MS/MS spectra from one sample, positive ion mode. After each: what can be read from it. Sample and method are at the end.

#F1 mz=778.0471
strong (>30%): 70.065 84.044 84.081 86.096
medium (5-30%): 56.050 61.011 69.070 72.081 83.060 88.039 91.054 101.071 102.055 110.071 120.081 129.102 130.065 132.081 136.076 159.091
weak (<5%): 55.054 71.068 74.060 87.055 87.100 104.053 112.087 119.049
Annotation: Small ions: 159.091 C10H11N2+, 136.076 C8H10NO+, 132.081 C9H10N+, 130.065 C9H8N+, 110.071 C5H8N3+, 102.055 C4H8NO2+, 101.071 C4H9N2O+, 91.054 C7H7+, 88.039 C3H6NO2+, 86.096 C5H12N+, 84.081 C5H10N+, 84.044 C4H6NO+, 83.060 C4H7N2+, 72.081 C4H10N+, 70.065 C4H8N+, 69.070 C5H9+, 56.050 C3H6N+. Possible markers: 159.091 (tryptophan immonium), 136.076 (tyrosine immonium), 110.071 (histidine immonium). Retention time: 5.0 min.

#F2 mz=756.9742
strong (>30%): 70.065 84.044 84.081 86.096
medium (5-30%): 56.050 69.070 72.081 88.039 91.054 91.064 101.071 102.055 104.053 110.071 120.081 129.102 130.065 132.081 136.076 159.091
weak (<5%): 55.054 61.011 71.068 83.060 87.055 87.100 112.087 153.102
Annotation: Small ions: 159.091 C10H11N2+, 136.076 C8H10NO+, 132.081 C9H10N+, 130.065 C9H8N+, 110.071 C5H8N3+, 102.055 C4H8NO2+, 101.071 C4H9N2O+, 91.054 C7H7+, 88.039 C3H6NO2+, 86.096 C5H12N+, 84.081 C5H10N+, 84.044 C4H6NO+, 72.081 C4H10N+, 70.065 C4H8N+, 69.070 C5H9+, 56.050 C3H6N+. Possible markers: 136.076 (tyrosine immonium), 110.071 (histidine immonium), 86.096 (leucine or isoleucine immonium). Retention time: 5.0 min.

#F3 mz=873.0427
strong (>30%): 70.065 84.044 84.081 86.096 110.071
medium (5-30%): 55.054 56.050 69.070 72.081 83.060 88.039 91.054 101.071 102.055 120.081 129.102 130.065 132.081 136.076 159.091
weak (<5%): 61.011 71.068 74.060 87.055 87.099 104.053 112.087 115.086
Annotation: Small ions: 159.091 C10H11N2+, 136.076 C8H10NO+, 132.081 C9H10N+, 130.065 C9H8N+, 110.071 C5H8N3+, 102.055 C4H8NO2+, 101.071 C4H9N2O+, 91.054 C7H7+, 88.039 C3H6NO2+, 86.096 C5H12N+, 84.081 C5H10N+, 84.044 C4H6NO+, 83.060 C4H7N2+, 72.081 C4H10N+, 70.065 C4H8N+, 69.070 C5H9+, 56.050 C3H6N+, 55.054 C4H7+. Possible markers: 136.076 (tyrosine immonium), 110.071 (histidine immonium), 86.096 (leucine or isoleucine immonium). Retention time: 5.0 min.

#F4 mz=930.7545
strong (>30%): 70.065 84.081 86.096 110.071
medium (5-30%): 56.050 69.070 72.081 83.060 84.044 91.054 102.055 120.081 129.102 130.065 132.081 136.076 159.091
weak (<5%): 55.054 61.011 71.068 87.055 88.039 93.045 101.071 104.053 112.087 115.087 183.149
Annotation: Small ions: 159.091 C10H11N2+, 136.076 C8H10NO+, 132.081 C9H10N+, 130.065 C9H8N+, 110.071 C5H8N3+, 102.055 C4H8NO2+, 91.054 C7H7+, 86.096 C5H12N+, 84.081 C5H10N+, 84.044 C4H6NO+, 83.060 C4H7N2+, 72.081 C4H10N+, 70.065 C4H8N+, 69.070 C5H9+, 56.050 C3H6N+. Possible markers: 136.076 (tyrosine immonium), 110.071 (histidine immonium), 86.096 (leucine or isoleucine immonium). Retention time: 5.0 min.

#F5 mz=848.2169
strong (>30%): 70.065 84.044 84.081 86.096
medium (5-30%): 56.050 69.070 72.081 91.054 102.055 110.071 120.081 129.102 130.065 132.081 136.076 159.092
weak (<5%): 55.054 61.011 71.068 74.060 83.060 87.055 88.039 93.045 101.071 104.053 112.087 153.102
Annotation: Small ions: 159.092 C10H11N2+, 136.076 C8H10NO+, 132.081 C9H10N+, 130.065 C9H8N+, 110.071 C5H8N3+, 102.055 C4H8NO2+, 91.054 C7H7+, 86.096 C5H12N+, 84.081 C5H10N+, 84.044 C4H6NO+, 72.081 C4H10N+, 70.065 C4H8N+, 69.070 C5H9+, 56.050 C3H6N+. Possible markers: 136.076 (tyrosine immonium), 110.071 (histidine immonium), 86.096 (leucine or isoleucine immonium). Retention time: 5.0 min.

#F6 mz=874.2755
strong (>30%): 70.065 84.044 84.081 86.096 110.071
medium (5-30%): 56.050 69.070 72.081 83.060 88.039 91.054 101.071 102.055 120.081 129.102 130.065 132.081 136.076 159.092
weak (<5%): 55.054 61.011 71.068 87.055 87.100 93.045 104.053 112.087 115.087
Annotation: Small ions: 159.092 C10H11N2+, 136.076 C8H10NO+, 132.081 C9H10N+, 130.065 C9H8N+, 110.071 C5H8N3+, 102.055 C4H8NO2+, 101.071 C4H9N2O+, 91.054 C7H7+, 88.039 C3H6NO2+, 86.096 C5H12N+, 84.081 C5H10N+, 84.044 C4H6NO+, 83.060 C4H7N2+, 72.081 C4H10N+, 70.065 C4H8N+, 69.070 C5H9+, 56.050 C3H6N+. Possible markers: 136.076 (tyrosine immonium), 110.071 (histidine immonium), 86.096 (leucine or isoleucine immonium). Retention time: 5.0 min.

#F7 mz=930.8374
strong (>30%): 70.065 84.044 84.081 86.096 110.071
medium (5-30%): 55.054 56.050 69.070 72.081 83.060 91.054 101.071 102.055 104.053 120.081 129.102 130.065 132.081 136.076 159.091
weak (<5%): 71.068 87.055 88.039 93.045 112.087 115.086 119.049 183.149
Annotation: Small ions: 159.091 C10H11N2+, 136.076 C8H10NO+, 132.081 C9H10N+, 130.065 C9H8N+, 110.071 C5H8N3+, 102.055 C4H8NO2+, 101.071 C4H9N2O+, 91.054 C7H7+, 86.096 C5H12N+, 84.081 C5H10N+, 84.044 C4H6NO+, 83.060 C4H7N2+, 72.081 C4H10N+, 70.065 C4H8N+, 69.070 C5H9+, 56.050 C3H6N+, 55.054 C4H7+. Possible markers: 136.076 (tyrosine immonium), 110.071 (histidine immonium), 86.096 (leucine or isoleucine immonium). Retention time: 5.1 min.

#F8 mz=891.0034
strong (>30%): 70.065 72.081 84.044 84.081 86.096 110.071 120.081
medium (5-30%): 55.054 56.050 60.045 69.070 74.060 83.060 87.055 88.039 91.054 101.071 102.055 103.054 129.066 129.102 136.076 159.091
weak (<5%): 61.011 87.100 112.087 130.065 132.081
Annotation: Small ions: 159.091 C10H11N2+, 136.076 C8H10NO+, 129.066 C5H9N2O2+, 110.071 C5H8N3+, 103.054 C8H7+, 102.055 C4H8NO2+, 101.071 C4H9N2O+, 91.054 C7H7+, 88.039 C3H6NO2+, 87.055 C3H7N2O+, 86.096 C5H12N+, 84.081 C5H10N+, 84.044 C4H6NO+, 83.060 C4H7N2+, 74.060 C3H8NO+, 72.081 C4H10N+, 70.065 C4H8N+, 69.070 C5H9+, 60.045 C2H6NO+, 56.050 C3H6N+, 55.054 C4H7+. Possible markers: 110.071 (histidine immonium), 86.096 (leucine or isoleucine immonium), 84.081 (lysine or pipecolate immonium). Retention time: 5.1 min.

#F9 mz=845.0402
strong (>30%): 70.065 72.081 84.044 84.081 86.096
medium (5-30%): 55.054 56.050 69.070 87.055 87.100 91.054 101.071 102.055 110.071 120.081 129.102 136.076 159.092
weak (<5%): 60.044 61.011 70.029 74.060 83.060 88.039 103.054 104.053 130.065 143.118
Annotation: Small ions: 159.092 C10H11N2+, 136.076 C8H10NO+, 110.071 C5H8N3+, 102.055 C4H8NO2+, 101.071 C4H9N2O+, 91.054 C7H7+, 87.055 C3H7N2O+, 86.096 C5H12N+, 84.081 C5H10N+, 84.044 C4H6NO+, 72.081 C4H10N+, 70.065 C4H8N+, 69.070 C5H9+, 56.050 C3H6N+, 55.054 C4H7+. Possible markers: 136.076 (tyrosine immonium), 110.071 (histidine immonium), 86.096 (leucine or isoleucine immonium). Retention time: 5.1 min.

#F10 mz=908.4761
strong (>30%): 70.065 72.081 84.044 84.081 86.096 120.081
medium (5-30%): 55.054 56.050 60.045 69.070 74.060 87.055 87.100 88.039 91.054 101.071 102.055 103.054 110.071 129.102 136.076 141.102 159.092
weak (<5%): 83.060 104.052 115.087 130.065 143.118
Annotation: Small ions: 159.092 C10H11N2+, 141.102 C7H13N2O+, 136.076 C8H10NO+, 110.071 C5H8N3+, 103.054 C8H7+, 102.055 C4H8NO2+, 101.071 C4H9N2O+, 91.054 C7H7+, 88.039 C3H6NO2+, 87.055 C3H7N2O+, 86.096 C5H12N+, 84.081 C5H10N+, 84.044 C4H6NO+, 74.060 C3H8NO+, 72.081 C4H10N+, 70.065 C4H8N+, 69.070 C5H9+, 60.045 C2H6NO+, 56.050 C3H6N+, 55.054 C4H7+. Possible markers: 136.076 (tyrosine immonium), 110.071 (histidine immonium), 86.096 (leucine or isoleucine immonium). Retention time: 5.1 min.

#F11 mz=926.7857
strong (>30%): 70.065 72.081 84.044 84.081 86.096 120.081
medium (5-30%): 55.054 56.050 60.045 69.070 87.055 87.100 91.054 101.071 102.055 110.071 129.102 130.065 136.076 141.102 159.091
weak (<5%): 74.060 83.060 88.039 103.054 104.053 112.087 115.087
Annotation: Small ions: 159.091 C10H11N2+, 141.102 C7H13N2O+, 136.076 C8H10NO+, 130.065 C9H8N+, 110.071 C5H8N3+, 102.055 C4H8NO2+, 101.071 C4H9N2O+, 91.054 C7H7+, 87.055 C3H7N2O+, 86.096 C5H12N+, 84.081 C5H10N+, 84.044 C4H6NO+, 72.081 C4H10N+, 70.065 C4H8N+, 69.070 C5H9+, 60.045 C2H6NO+, 56.050 C3H6N+, 55.054 C4H7+. Possible markers: 136.076 (tyrosine immonium), 110.071 (histidine immonium), 86.096 (leucine or isoleucine immonium). Retention time: 5.1 min.

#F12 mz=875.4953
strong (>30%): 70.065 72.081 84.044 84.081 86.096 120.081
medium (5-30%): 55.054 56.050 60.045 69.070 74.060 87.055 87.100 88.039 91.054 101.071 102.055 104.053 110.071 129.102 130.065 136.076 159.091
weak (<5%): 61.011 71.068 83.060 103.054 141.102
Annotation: Small ions: 159.091 C10H11N2+, 136.076 C8H10NO+, 130.065 C9H8N+, 110.071 C5H8N3+, 102.055 C4H8NO2+, 101.071 C4H9N2O+, 91.054 C7H7+, 88.039 C3H6NO2+, 87.055 C3H7N2O+, 86.096 C5H12N+, 84.081 C5H10N+, 84.044 C4H6NO+, 74.060 C3H8NO+, 72.081 C4H10N+, 70.065 C4H8N+, 69.070 C5H9+, 60.045 C2H6NO+, 56.050 C3H6N+, 55.054 C4H7+. Possible markers: 136.076 (tyrosine immonium), 110.071 (histidine immonium), 86.096 (leucine or isoleucine immonium). Retention time: 5.1 min.

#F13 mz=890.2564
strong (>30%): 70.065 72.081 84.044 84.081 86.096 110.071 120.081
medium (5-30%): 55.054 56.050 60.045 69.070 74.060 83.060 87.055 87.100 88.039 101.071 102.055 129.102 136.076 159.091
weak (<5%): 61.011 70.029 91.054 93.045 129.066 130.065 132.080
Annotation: Small ions: 159.091 C10H11N2+, 136.076 C8H10NO+, 110.071 C5H8N3+, 102.055 C4H8NO2+, 101.071 C4H9N2O+, 88.039 C3H6NO2+, 87.055 C3H7N2O+, 86.096 C5H12N+, 84.081 C5H10N+, 84.044 C4H6NO+, 83.060 C4H7N2+, 74.060 C3H8NO+, 72.081 C4H10N+, 70.065 C4H8N+, 69.070 C5H9+, 60.045 C2H6NO+, 56.050 C3H6N+, 55.054 C4H7+. Possible markers: 110.071 (histidine immonium), 86.096 (leucine or isoleucine immonium), 84.081 (lysine or pipecolate immonium). Retention time: 5.1 min.

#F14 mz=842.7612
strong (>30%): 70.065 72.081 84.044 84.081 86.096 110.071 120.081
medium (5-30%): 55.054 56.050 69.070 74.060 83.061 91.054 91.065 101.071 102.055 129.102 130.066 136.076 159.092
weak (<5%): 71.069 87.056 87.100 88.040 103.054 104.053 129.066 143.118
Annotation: Small ions: 159.092 C10H11N2+, 136.076 C8H10NO+, 110.071 C5H8N3+, 102.055 C4H8NO2+, 101.071 C4H9N2O+, 91.054 C7H7+, 86.096 C5H12N+, 84.081 C5H10N+, 84.044 C4H6NO+, 83.061 C4H7N2+, 74.060 C3H8NO+, 72.081 C4H10N+, 70.065 C4H8N+, 69.070 C5H9+, 56.050 C3H6N+, 55.054 C4H7+. Possible markers: 136.076 (tyrosine immonium), 110.071 (histidine immonium), 86.096 (leucine or isoleucine immonium). Retention time: 5.1 min.

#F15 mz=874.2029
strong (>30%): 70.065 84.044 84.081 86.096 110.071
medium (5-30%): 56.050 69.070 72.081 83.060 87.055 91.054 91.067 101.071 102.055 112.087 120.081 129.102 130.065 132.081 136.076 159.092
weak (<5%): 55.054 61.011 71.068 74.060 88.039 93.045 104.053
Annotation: Small ions: 159.092 C10H11N2+, 136.076 C8H10NO+, 132.081 C9H10N+, 130.065 C9H8N+, 112.087 C5H10N3+, 110.071 C5H8N3+, 102.055 C4H8NO2+, 101.071 C4H9N2O+, 91.054 C7H7+, 87.055 C3H7N2O+, 86.096 C5H12N+, 84.081 C5H10N+, 84.044 C4H6NO+, 83.060 C4H7N2+, 72.081 C4H10N+, 70.065 C4H8N+, 69.070 C5H9+, 56.050 C3H6N+. Possible markers: 136.076 (tyrosine immonium), 110.071 (histidine immonium), 86.096 (leucine or isoleucine immonium). Retention time: 5.1 min.

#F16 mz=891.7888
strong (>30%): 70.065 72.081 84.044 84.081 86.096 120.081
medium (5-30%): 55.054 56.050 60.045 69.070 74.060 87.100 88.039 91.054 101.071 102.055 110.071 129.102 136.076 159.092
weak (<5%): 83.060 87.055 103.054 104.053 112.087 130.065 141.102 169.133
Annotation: Small ions: 159.092 C10H11N2+, 136.076 C8H10NO+, 110.071 C5H8N3+, 102.055 C4H8NO2+, 101.071 C4H9N2O+, 91.054 C7H7+, 88.039 C3H6NO2+, 86.096 C5H12N+, 84.081 C5H10N+, 84.044 C4H6NO+, 74.060 C3H8NO+, 72.081 C4H10N+, 70.065 C4H8N+, 69.070 C5H9+, 60.045 C2H6NO+, 56.050 C3H6N+, 55.054 C4H7+. Possible markers: 110.071 (histidine immonium), 86.096 (leucine or isoleucine immonium), 84.081 (lysine or pipecolate immonium). Retention time: 5.1 min.

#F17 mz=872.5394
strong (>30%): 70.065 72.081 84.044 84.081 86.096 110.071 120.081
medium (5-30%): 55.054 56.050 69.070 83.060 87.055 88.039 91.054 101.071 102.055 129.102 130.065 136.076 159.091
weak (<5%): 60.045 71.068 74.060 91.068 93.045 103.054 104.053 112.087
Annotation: Small ions: 159.091 C10H11N2+, 136.076 C8H10NO+, 130.065 C9H8N+, 110.071 C5H8N3+, 102.055 C4H8NO2+, 101.071 C4H9N2O+, 91.054 C7H7+, 88.039 C3H6NO2+, 87.055 C3H7N2O+, 86.096 C5H12N+, 84.081 C5H10N+, 84.044 C4H6NO+, 83.060 C4H7N2+, 72.081 C4H10N+, 70.065 C4H8N+, 69.070 C5H9+, 56.050 C3H6N+, 55.054 C4H7+. Possible markers: 136.076 (tyrosine immonium), 110.071 (histidine immonium), 86.096 (leucine or isoleucine immonium). Retention time: 5.1 min.

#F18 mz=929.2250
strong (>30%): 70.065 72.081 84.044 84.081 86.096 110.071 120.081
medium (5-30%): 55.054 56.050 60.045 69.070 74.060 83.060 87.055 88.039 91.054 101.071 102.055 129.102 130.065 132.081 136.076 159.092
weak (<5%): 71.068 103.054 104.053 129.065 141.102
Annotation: Small ions: 159.092 C10H11N2+, 136.076 C8H10NO+, 132.081 C9H10N+, 130.065 C9H8N+, 110.071 C5H8N3+, 102.055 C4H8NO2+, 101.071 C4H9N2O+, 91.054 C7H7+, 88.039 C3H6NO2+, 87.055 C3H7N2O+, 86.096 C5H12N+, 84.081 C5H10N+, 84.044 C4H6NO+, 83.060 C4H7N2+, 74.060 C3H8NO+, 72.081 C4H10N+, 70.065 C4H8N+, 69.070 C5H9+, 60.045 C2H6NO+, 56.050 C3H6N+, 55.054 C4H7+. Possible markers: 136.076 (tyrosine immonium), 110.071 (histidine immonium), 86.096 (leucine or isoleucine immonium). Retention time: 5.1 min.

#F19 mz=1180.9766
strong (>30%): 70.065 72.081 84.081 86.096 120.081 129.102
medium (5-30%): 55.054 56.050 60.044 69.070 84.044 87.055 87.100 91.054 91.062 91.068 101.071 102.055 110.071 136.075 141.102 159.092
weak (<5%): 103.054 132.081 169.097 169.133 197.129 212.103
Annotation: Small ions: 159.092 C10H11N2+, 141.102 C7H13N2O+, 136.075 C8H10NO+, 110.071 C5H8N3+, 102.055 C4H8NO2+, 101.071 C4H9N2O+, 91.054 C7H7+, 87.055 C3H7N2O+, 86.096 C5H12N+, 84.081 C5H10N+, 84.044 C4H6NO+, 72.081 C4H10N+, 70.065 C4H8N+, 69.070 C5H9+, 60.044 C2H6NO+, 56.050 C3H6N+, 55.054 C4H7+. Possible markers: 110.071 (histidine immonium), 86.096 (leucine or isoleucine immonium), 84.081 (lysine or pipecolate immonium). Retention time: 5.1 min.

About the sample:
Species: Mus musculus
Mass spectrometer: Q Exactive
Sample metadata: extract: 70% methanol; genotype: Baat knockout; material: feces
Title: BAAT knockout mouse metabolome
Keywords: Mouse, bile acid, BAAT
